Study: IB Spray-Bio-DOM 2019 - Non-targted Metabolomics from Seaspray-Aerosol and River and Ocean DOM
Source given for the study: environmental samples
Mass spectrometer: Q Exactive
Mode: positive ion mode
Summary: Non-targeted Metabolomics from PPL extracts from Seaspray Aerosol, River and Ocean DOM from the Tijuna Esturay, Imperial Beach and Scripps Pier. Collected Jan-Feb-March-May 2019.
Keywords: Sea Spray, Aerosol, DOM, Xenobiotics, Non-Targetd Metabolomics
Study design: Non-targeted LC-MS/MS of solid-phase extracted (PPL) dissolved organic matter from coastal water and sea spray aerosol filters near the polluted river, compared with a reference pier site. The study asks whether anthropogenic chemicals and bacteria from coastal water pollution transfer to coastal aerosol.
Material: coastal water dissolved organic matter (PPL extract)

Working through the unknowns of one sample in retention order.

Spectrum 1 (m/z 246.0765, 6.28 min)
S [>33%]: 182.0603 [C12H8NO+ (loss of CH2O2 + H2O)] / 228.2326
M [8-33%]: 109.1013 / 154.0653 [C11H8N+ (loss of C2H4O4)] / 246.0765 [C13H12NO4+ (precursor)]
W [<8%]: 133.1013 / 229.1259
ID: Likely formula C13H11NO4 ([M+H]+, ion C13H12NO4+). Estimated probability 0.70.

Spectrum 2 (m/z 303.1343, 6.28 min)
S [>33%]: 303.1342 [C16H19N2O4+ (precursor)]
M [8-33%]: 138.0552 [C7H8NO2+] / 166.0501 [C8H8NO3+] / 257.1305 / 272.1158 [C15H16N2O3+•] / 275.1390 [C15H19N2O3+ (loss of CO)] / 285.1228
W [<8%]: 81.0701 [C6H9+] / 93.0701 [C7H9+] / 95.0857 [C7H11+] / 105.0699 [C8H9+] / 107.0854 [C8H11+] / 119.0857 [C9H11+] / 121.1011 [C9H13+] / 131.0857 [C10H11+] / 133.1014 / 135.0807 [C9H11O+] / 138.0914 [C8H12NO+] / 147.1170 [C11H15+] / 159.1174 [C12H15+] / 171.1171 [C13H15+] / 183.1170 [C14H15+] / 189.1274 [C13H17O+] / 214.1230 [C14H16NO+ (loss of C2H3NO3)] / 232.1334 [C14H18NO2+ (loss of C2HNO2)] / 239.1050 / 242.1183 [C15H16NO2+ (loss of CH3NO2)] / 257.1547 / 259.1194 / 260.1286 [C15H18NO3+ (loss of HNCO)] / 267.1081 / 274.0952 [C14H14N2O4+•] / 275.1036 [C14H15N2O4+ (loss of C2H4)] / 285.1510 / 285.1870 / 286.1075 [C16H16NO4+ (loss of NH3)]
ID: Likely formula C16H18N2O4 ([M+H]+, ion C16H19N2O4+). Estimated probability 0.83.

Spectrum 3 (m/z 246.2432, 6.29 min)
S [>33%]: 246.2432 [C14H32NO2+ (precursor)]
M [8-33%]: 182.0603 / 228.2327 [C14H30NO+ (loss of H2O)]
W [<8%]: 109.1014 [C8H13+] / 133.1013 / 154.0654 / 186.0915 / 186.1855 [C11H24NO+ (loss of C3H8O)] / 210.2219 [C14H28N+ (loss of 2 H2O)] / 229.1259
ID: Tentative composition C14H32NO2+. Estimated probability 0.61.

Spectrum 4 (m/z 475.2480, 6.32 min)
S [>33%]: 85.0287 [C4H5O2+] / 475.2499 [C22H39N2O7S+ (precursor)]
M [8-33%]: 122.0272 [C3H8NO2S+] / 130.0865 [C6H12NO2+] / 253.1437 [C14H21O4+]
W [<8%]: 81.0701 [C6H9+] / 84.0810 [C5H10N+] / 95.0492 [C6H7O+] / 109.1017 [C8H13+] / 123.1169 [C9H15+] / 133.1016 / 144.1020 [C7H14NO2+] / 151.1121 [C10H15O+] / 164.0378 [C5H10NO3S+] / 169.1227 [C10H17O2+] / 255.9937 / 298.2018 [C16H28NO4+] / 403.2320
ID: Likely formula C22H38N2O7S ([M+H]+, ion C22H39N2O7S+). Estimated probability 0.78.
Ranked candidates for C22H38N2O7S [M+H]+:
- CCCCCC=CC(CC(=O)OC(CC(=O)[O-])C[N+](C)(C)C)SCC(NC(C)=O)C(=O)O (in silico) (15%)
- something else (85%)

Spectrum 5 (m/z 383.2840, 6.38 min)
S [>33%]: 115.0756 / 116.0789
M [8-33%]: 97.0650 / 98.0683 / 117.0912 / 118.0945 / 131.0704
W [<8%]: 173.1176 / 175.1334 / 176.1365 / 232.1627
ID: Tentative composition C18H40NO7+. What was isolated is the M+1 isotope of that ion. Estimated probability 0.61.

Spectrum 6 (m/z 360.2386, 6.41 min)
S [>33%]: 89.0599 [C4H9O2+] / 121.0650 [C8H9O+] / 133.0862 / 165.0913 [C10H13O2+] / 230.1214 / 315.1810 [C16H27O6+ (loss of C2H7N)]
M [8-33%]: 79.0546 [C6H7+] / 81.0702 [C6H9+] / 85.0287 [C4H5O2+] / 93.0702 [C7H9+] / 95.0494 [C6H7O+] / 95.0859 [C7H11+] / 99.0441 [C5H7O2+] / 107.0856 [C8H11+] / 109.1014 [C8H13+] / 119.0861 [C9H11+] / 121.1016 [C9H13+] / 132.0115 / 135.0806 [C9H11O+] / 139.0756 [C8H11O2+] / 147.0812 [C10H11O+] / 149.0966 [C10H13O+] / 168.0482 / 187.0793 / 209.1173 / 214.0528 / 232.0639 / 279.1601 [C16H23O4+ (loss of C2H11NO2)] / 289.1803 [C18H25O3+ (loss of H9NO3)] / 307.1547 / 307.1911 [C18H27O4+ (loss of 2 H2O + NH3)] / 319.1544 / 325.1641 / 342.1351 / 342.1724 / 342.2091
ID: Tentative composition C18H34NO6+. Estimated probability 0.63.

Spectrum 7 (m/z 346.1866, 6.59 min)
S [>33%]: 87.0443 [C4H7O2+] / 103.0391 [C4H7O3+] / 121.0649 [C8H9O+] / 135.0806 [C9H11O+] / 197.1175 [C11H17O3+]
M [8-33%]: 89.0599 [C4H9O2+] / 93.0700 [C7H9+] / 109.0649 [C7H9O+] / 131.0704 [C6H11O3+] / 133.0650 [C9H9O+] / 149.0963 [C10H13O+] / 159.0807 [C11H11O+] / 165.0913 [C10H13O2+] / 177.0912 [C11H13O2+] / 179.1068 [C11H15O2+] / 209.1174 [C12H17O3+] / 265.1440 [C15H21O4+ (loss of CH7NO3)] / 329.1601 [C16H25O7+ (loss of NH3)]
W [<8%]: 91.0543 [C7H7+] / 95.0493 [C6H7O+] / 105.0700 [C8H9+] / 107.0856 [C8H11+] / 133.0860 / 147.0654 [C6H11O4+] / 147.0807 [C10H11O+] / 161.0963 [C11H13O+]
ID: Tentatively O=C(O)COCCOCCOCCOCCOc1ccccc1 or a related isomer (C16H24O7, [M+NH4]+). Estimated probability 0.50.
Ranked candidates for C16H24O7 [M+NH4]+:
- O=C(O)COCCOCCOCCOCCOc1ccccc1 (22%)
- something else (78%)

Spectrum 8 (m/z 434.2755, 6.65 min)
S [>33%]: 87.0443 [C4H7O2+] / 91.0544 [C7H7+ benzyl/tropylium]
M [8-33%]: 89.0599 [C4H9O2+ (*CCOCCO)] / 131.0705 [C6H11O3+] / 133.0861 / 175.0968 [C8H15O4+] / 417.2486 [C21H37O8+ (loss of NH3)]
W [<8%]: 124.0396 / 177.1125 [C8H17O4+ (*CCOCCOCCOCCO)] / 239.1495 [C10H23O6+ (*OCCOCCOCCOCCOCCO)]
ID: [M+NH4]+ of C21H36O8, probably OCCOCCOCCOCCOCCOCCOCCOCc1ccccc1. Estimated probability 0.74.
Ranked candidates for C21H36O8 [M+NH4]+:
- OCCOCCOCCOCCOCCOCCOCCOCc1ccccc1 (74%)
- something else (26%)

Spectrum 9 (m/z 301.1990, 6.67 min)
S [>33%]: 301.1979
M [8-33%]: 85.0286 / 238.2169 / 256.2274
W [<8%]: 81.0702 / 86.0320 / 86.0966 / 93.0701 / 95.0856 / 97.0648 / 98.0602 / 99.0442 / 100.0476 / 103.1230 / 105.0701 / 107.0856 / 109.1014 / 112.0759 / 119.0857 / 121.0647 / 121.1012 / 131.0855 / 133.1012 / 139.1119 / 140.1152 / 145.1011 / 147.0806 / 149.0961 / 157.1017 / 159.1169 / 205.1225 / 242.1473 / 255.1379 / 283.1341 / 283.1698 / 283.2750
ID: Tentative composition C14H30NaO5+. Another ion of the same compound would help confirm this.

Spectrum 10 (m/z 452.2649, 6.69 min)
S [>33%]: 156.1750 [C10H22N+] / 452.2650 [C24H38NO7+ (precursor)]
M [8-33%]: 174.1855 [C10H24NO+] / 193.0133 [C9H5O5+] / 219.0294 [C11H7O5+] / 237.0397 [C11H9O6+] / 323.1132 [C16H19O7+]
W [<8%]: 100.1122 [C6H14N+] / 114.1279 [C7H16N+] / 130.1591 [C8H20N+]
ID: Tentative composition C24H38NO7+. Estimated probability 0.81.

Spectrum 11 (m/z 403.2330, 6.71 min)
S [>33%]: 89.0599 [C4H9O2+] / 121.0650 [C8H9O+]
M [8-33%]: 93.0700 [C7H9+] / 133.0861 / 165.0913 [C10H13O2+] / 196.0606 / 331.2095 / 403.2310 [C20H35O8+ (precursor)]
W [<8%]: 87.0443 [C4H7O2+] / 91.0543 [C7H7+] / 95.0493 [C6H7O+] / 147.0806 [C10H11O+] / 209.1171 [C12H17O3+]
ID: Tentatively OCCOCCOCCOCCOCCOCCOCCOc1ccccc1 (C20H34O8, [M+H]+). Estimated probability 0.69.
Ranked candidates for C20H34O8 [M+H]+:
- OCCOCCOCCOCCOCCOCCOCCOc1ccccc1 (69%)
- something else (31%)

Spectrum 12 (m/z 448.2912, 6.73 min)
S [>33%]: 430.3323
M [8-33%]: 89.0599 [C4H9O2+] / 121.0650 [C8H9O+] / 133.0861 / 136.0623 / 149.0600 [C9H9O2+] / 161.1328 [C12H17+] / 165.0913 [C10H13O2+] / 255.2114 [C19H27+] / 273.2216 [C19H29O+] / 403.2325 [C20H35O8+ (loss of C2H7N)]
W [<8%]: 93.0700 [C7H9+] / 125.0965 [C8H13O+] / 157.1226 [C9H17O2+] / 177.1128 [C8H17O4+] / 209.1175 [C12H17O3+] / 305.0586 / 319.2114 [C16H31O6+] / 383.2940
ID: Tentative composition C22H42NO8+. The call may need more than this one scan. Estimated probability 0.61.

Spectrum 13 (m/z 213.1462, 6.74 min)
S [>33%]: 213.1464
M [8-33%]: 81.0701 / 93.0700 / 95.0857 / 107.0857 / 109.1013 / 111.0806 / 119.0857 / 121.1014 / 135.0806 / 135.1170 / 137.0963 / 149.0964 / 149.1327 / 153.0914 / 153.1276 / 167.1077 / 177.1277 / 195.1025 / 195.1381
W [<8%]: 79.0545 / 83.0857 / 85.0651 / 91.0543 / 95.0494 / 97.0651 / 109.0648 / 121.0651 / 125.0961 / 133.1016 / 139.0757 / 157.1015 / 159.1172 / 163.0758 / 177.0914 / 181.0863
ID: The ion is C10H22NaO3+. Another ion of the same compound would help confirm this.

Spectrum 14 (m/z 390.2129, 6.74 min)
S [>33%]: 87.0442 [C4H7O2+] / 103.0391 [C4H7O3+] / 121.0649 [C8H9O+] / 135.0806 [C9H11O+] / 165.0912 [C10H13O2+]
M [8-33%]: 89.0598 [C4H9O2+] / 93.0700 [C7H9+] / 131.0704 [C6H11O3+] / 133.0860 / 147.0654 [C6H11O4+] / 149.0963 [C10H13O+] / 179.1068 [C11H15O2+] / 209.1175 [C12H17O3+] / 221.1174 / 241.1437 [C13H21O4+]
W [<8%]: 91.0543 [C7H7+] / 95.0492 [C6H7O+] / 107.0856 [C8H11+] / 147.0806 [C10H11O+] / 175.0970 [C8H15O4+] / 177.0911 [C11H13O2+] / 373.1864 [C18H29O8+ (loss of NH3)]
ID: Tentatively O=C(O)COCCOCCOCCOCCOCCOc1ccccc1 (C18H28O8, [M+NH4]+). Estimated probability 0.53.
Ranked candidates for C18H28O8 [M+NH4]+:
- O=C(O)COCCOCCOCCOCCOCCOc1ccccc1 (53%)
- something else (47%)

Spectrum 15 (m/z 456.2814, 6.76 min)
S [>33%]: 131.0705 [C6H11O3+]
M [8-33%]: 103.0755 [C5H11O2+] / 113.0599 [C6H9O2+] / 117.0548 [C5H9O3+] / 117.0912 [C6H13O2+] / 189.1124 [C9H17O4+]
W [<8%]: 175.1331 [C9H19O3+] / 247.1545 [C12H23O5+]
ID: Likely formula C20H38O10 ([M+NH4]+, ion C20H42NO10+). Estimated probability 0.80.

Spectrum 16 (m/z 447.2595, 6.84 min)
S [>33%]: 89.0599 [C4H9O2+] / 121.0650 [C8H9O+] / 165.0914 [C10H13O2+]
M [8-33%]: 93.0701 [C7H9+] / 133.0861 / 147.0806 [C10H11O+]
W [<8%]: 87.0443 [C4H7O2+] / 91.0544 [C7H7+] / 95.0493 [C6H7O+] / 119.0855 [C9H11+] / 177.1128 [C8H17O4+] / 209.1172 [C12H17O3+] / 389.2515 / 429.3224
ID: Tentatively OCCOCCOCCOCCOCCOCCOCCOCCOc1ccccc1 (C22H38O9, [M+H]+). Class: Phenol ethers. Estimated probability 0.63.
Ranked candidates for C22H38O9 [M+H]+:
- OCCOCCOCCOCCOCCOCCOCCOCCOc1ccccc1 (63%)
- something else (37%)
